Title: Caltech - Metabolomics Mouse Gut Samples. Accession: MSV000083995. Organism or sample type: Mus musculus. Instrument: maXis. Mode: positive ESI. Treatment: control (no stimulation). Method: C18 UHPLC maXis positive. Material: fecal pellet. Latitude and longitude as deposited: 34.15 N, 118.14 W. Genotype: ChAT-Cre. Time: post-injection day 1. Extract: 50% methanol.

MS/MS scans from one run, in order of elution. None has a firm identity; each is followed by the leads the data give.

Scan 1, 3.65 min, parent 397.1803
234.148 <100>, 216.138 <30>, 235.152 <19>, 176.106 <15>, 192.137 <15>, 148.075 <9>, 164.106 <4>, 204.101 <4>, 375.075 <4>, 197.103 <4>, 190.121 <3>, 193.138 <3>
Best ion formula, uncertain: C19H29N2O5S+. Estimated probability 0.81.
Assigned peaks: 148.075: C9H10NO+ | 164.106: C10H14NO+ | 176.106: C11H14NO+ | 192.137: C12H18NO+ | 234.148: C14H20NO2+

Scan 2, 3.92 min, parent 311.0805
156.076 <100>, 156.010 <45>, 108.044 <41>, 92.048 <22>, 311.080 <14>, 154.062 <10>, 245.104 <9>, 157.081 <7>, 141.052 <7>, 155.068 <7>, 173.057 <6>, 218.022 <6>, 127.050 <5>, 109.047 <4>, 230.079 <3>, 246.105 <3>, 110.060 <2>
Likely Sulfadimethoxine, COc1cc(NS(=O)(=O)c2ccc(N)cc2)nc(OC)n1 (C12H14N4O4S, [M+H]+). Estimated probability 0.79.
Assigned peaks: 92.048: C6H6N+ (*c1ccc(N)cc1) | 108.044: C6H6NO+ | 127.050: C5H7N2O2+ | 154.062: C8H10O3+• | 156.010: C6H6NO2S+ (*S(=O)(=O)c1ccc(N)cc1) | 156.076: C6H10N3O2+ (*Nc1cc(OC)nc(OC)n1) | 218.022: C6H8N3O4S+ (*S(=O)(=O)Nc1cc(OC)nc(OC)n1) | 311.080: C12H15N4O4S+ precursor
Structure candidates for C12H14N4O4S [M+H]+, most likely first: Sulfadimethoxine, COc1cc(NS(=O)(=O)c2ccc(N)cc2)nc(OC)n1 (0.79) | sulphamoprine, COc1cc(OC)nc(NS(=O)(=O)c2ccc(N)cc2)n1 (0.09) | Sulfadoxine, COc1ncnc(NS(=O)(=O)c2ccc(N)cc2)c1OC (0.05) | other (0.07)

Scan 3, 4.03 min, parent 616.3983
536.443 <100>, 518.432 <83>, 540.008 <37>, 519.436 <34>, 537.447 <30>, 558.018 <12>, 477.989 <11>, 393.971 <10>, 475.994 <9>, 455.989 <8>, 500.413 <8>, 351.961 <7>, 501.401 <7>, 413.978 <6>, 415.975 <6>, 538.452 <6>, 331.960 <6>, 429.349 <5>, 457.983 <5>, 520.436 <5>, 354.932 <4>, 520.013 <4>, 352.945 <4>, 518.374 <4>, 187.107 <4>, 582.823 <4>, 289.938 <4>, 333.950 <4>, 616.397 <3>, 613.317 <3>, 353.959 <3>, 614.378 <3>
Ion C31H58N3O7S+, likely [M+H]+ of C31H57N3O7S; structure open.

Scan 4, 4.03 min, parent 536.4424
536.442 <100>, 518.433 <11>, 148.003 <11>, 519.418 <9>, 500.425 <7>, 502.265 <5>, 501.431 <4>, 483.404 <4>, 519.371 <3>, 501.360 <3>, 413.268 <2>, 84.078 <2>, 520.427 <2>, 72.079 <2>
Best ion formula, uncertain: C31H58N3O4+. A better scan would help confirm this.

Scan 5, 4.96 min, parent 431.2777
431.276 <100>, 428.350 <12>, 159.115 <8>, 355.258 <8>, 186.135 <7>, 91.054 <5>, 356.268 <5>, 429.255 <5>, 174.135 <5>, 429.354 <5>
The ion is C24H40NaO5+. A better scan would help confirm this.

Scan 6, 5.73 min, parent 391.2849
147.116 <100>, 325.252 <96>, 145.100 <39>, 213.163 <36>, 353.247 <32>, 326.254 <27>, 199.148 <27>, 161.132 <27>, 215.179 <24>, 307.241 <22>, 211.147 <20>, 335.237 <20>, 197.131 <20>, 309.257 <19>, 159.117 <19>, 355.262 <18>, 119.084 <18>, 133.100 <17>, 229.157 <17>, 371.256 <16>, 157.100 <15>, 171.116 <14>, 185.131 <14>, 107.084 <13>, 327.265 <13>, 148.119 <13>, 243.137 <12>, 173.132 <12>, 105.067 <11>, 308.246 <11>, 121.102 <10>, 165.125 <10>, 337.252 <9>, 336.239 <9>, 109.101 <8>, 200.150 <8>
Tentatively 12-Ketolithocholic acid, CC(CCC(=O)O)C1CCC2C3CCC4CC(O)CCC4(C)C3CC(=O)C12C (C24H38O4, [M+H]+). Estimated probability 0.51.
Assigned peaks: 107.084: C8H11+ | 109.101: C8H13+ | 119.084: C9H11+ | 133.100: C10H13+ | 145.100: C11H13+ | 147.116: C11H15+ | 157.100: C12H13+ | 161.132: C12H17+ | 171.116: C13H15+ | 173.132: C13H17+ | 185.131: C14H17+ | 197.131: C15H17+ | 199.148: C15H19+ | 211.147: C16H19+ | 213.163: C16H21+ | 215.179: C16H23+ | 229.157: C16H21O+ | 307.241: C23H31+ (loss of CH8O4) | 309.257: C23H33+ (loss of CH6O4) | 325.252: C23H33O+ (loss of CH6O3) | 327.265: C23H35O+ (loss of CH2O2 + H2O) | 337.252: C24H33O+ (loss of 3 H2O) | 355.262: C24H35O2+ (loss of 2 H2O)
Structure candidates for C24H38O4 [M+H]+, most likely first: 12-Ketolithocholic acid, CC(CCC(=O)O)C1CCC2C3CCC4CC(O)CCC4(C)C3CC(=O)C12C (0.51) | 7beta-Hydroxy-12-oxo-5beta-cholan-24-oic Acid, CC(CCC(=O)O)C1CCC2C3C(O)CC4CCCCC4(C)C3CC(=O)C12C (0.04) | other (0.45)

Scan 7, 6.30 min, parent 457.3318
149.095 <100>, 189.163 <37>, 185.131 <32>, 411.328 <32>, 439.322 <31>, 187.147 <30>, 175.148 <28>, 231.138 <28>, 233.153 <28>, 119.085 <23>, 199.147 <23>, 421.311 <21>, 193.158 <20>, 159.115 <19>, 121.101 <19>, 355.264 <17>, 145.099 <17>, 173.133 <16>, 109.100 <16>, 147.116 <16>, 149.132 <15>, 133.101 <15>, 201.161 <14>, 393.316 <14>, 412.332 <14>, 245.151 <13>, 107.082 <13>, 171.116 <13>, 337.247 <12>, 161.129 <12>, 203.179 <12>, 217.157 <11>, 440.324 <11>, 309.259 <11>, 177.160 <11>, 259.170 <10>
Ion C29H45O4+, likely [M+H]+ of C29H44O4; structure open. Estimated probability 0.84.
Assigned peaks: 109.100: C8H13+ | 119.085: C9H11+ | 121.101: C9H13+ | 133.101: C10H13+ | 147.116: C11H15+ | 149.095: C10H13O+ | 149.132: C11H17+ | 159.115: C12H15+ | 171.116: C13H15+ | 175.148: C13H19+ | 185.131: C14H17+ | 187.147: C14H19+ | 189.163: C14H21+ | 193.158: C13H21O+ | 199.147: C15H19+ | 203.179: C15H23+ | 217.157: C15H21O+ | 231.138: C15H19O2+ | 233.153: C15H21O2+ | 245.151: C16H21O2+
Structure candidates for C29H44O4 [M+H]+, most likely first: 30-Norhederagenin, C=C1CCC2(C(=O)O)CCC3(C)C(=CCC4C5(C)CCC(O)C(C)(CO)C5CCC43C)C2C1 (0.11) | CC(C)=CCCC1=C2C(CC3(C)C2CC(O)C2C4(C)CCC(O)C(C)C4CCC23C)OC1=O (0.04) | other (0.85)

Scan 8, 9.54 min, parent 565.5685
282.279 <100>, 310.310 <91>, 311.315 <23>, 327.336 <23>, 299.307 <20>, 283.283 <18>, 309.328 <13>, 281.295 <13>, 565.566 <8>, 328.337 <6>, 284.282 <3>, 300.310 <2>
Likely N-[2-(hexadecanoylamino)ethyl]octadecanamide, CCCCCCCCCCCCCCCCCC(=O)NCCNC(=O)CCCCCCCCCCCCCCC or a close isomer (C36H72N2O2, [M+H]+). Likely class: Fatty Acyls. Estimated probability 0.73.
Assigned peaks: 281.295: C18H37N2+ | 282.279: C18H36NO+ | 310.310: C20H40NO+ | 327.336: C20H43N2O+ | 565.566: C36H73N2O2+ precursor
Structure candidates for C36H72N2O2 [M+H]+, most likely first: N-[2-(hexadecanoylamino)ethyl]octadecanamide, CCCCCCCCCCCCCCCCCC(=O)NCCNC(=O)CCCCCCCCCCCCCCC (0.73) | other (0.27)

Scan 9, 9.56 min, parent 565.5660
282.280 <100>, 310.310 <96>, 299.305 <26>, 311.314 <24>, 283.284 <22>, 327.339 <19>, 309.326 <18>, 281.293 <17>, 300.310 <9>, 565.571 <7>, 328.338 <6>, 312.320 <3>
Best ion formula, uncertain: C36H73N2O2+. The call may need more than this one scan.

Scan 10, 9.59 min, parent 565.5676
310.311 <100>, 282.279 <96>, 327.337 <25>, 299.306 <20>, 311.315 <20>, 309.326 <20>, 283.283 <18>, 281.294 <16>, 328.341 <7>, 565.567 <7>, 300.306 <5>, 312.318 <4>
Best ion formula, uncertain: C36H73N2O2+. The call may need more than this one scan. Estimated probability 0.81.
Assigned peaks: 281.294: C18H37N2+ | 299.306: C18H39N2O+ | 309.326: C20H41N2+ | 310.311: C20H40NO+ | 327.337: C20H43N2O+ | 565.567: C36H73N2O2+ precursor
Structure candidates for C36H72N2O2 [M+H]+, most likely first: N-[2-(hexadecanoylamino)ethyl]octadecanamide, CCCCCCCCCCCCCCCCCC(=O)NCCNC(=O)CCCCCCCCCCCCCCC (0.11) | CCCCCCCCCCCCCCCC(=O)NCCN(CC)C(=O)CCCCCCCCCCCCCCC (in silico) (0.05) | other (0.84)

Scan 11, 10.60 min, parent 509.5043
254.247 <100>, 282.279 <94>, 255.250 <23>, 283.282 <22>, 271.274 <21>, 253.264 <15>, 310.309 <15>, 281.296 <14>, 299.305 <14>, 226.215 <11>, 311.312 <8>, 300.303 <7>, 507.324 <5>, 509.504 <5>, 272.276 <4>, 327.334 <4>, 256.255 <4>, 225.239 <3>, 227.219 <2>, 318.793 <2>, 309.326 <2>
Tentatively N-[2-(tetradecanoylamino)ethyl]hexadecanamide, CCCCCCCCCCCCCCCC(=O)NCCNC(=O)CCCCCCCCCCCCC or a related isomer (C32H64N2O2, [M+H]+). Estimated probability 0.50.
Assigned peaks: 226.215: C14H28NO+ | 254.247: C16H32NO+ | 271.274: C16H35N2O+ | 282.279: C18H36NO+ | 299.305: C18H39N2O+ | 310.309: C20H40NO+ | 509.504: C32H65N2O2+ precursor
Structure candidates for C32H64N2O2 [M+H]+, most likely first: N-[2-(tetradecanoylamino)ethyl]hexadecanamide, CCCCCCCCCCCCCCCC(=O)NCCNC(=O)CCCCCCCCCCCCC (0.50) | other (0.50)

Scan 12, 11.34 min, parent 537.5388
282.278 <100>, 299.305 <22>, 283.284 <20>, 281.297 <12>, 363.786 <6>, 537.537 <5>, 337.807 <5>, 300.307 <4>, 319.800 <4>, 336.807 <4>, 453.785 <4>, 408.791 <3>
Tentatively N-[2-(hexadecanoylamino)ethyl]hexadecanamide, CCCCCCCCCCCCCCCC(=O)NCCNC(=O)CCCCCCCCCCCCCCC or a related isomer (C34H68N2O2, [M+H]+). Estimated probability 0.65.
Assigned peaks: 282.278: C18H36NO+ | 299.305: C18H39N2O+ | 537.537: C34H69N2O2+ precursor
Structure candidates for C34H68N2O2 [M+H]+, most likely first: N-[2-(hexadecanoylamino)ethyl]hexadecanamide, CCCCCCCCCCCCCCCC(=O)NCCNC(=O)CCCCCCCCCCCCCCC (0.65) | other (0.35)

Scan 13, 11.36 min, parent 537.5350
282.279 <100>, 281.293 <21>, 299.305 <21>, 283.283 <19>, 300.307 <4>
Tentatively N-[2-(hexadecanoylamino)ethyl]hexadecanamide, CCCCCCCCCCCCCCCC(=O)NCCNC(=O)CCCCCCCCCCCCCCC or a related isomer (C34H68N2O2, [M+H]+). Estimated probability 0.68.
Assigned peaks: 281.293: C18H37N2+ | 282.279: C18H36NO+ | 299.305: C18H39N2O+
Structure candidates for C34H68N2O2 [M+H]+, most likely first: N-[2-(hexadecanoylamino)ethyl]hexadecanamide, CCCCCCCCCCCCCCCC(=O)NCCNC(=O)CCCCCCCCCCCCCCC (0.68) | other (0.32)
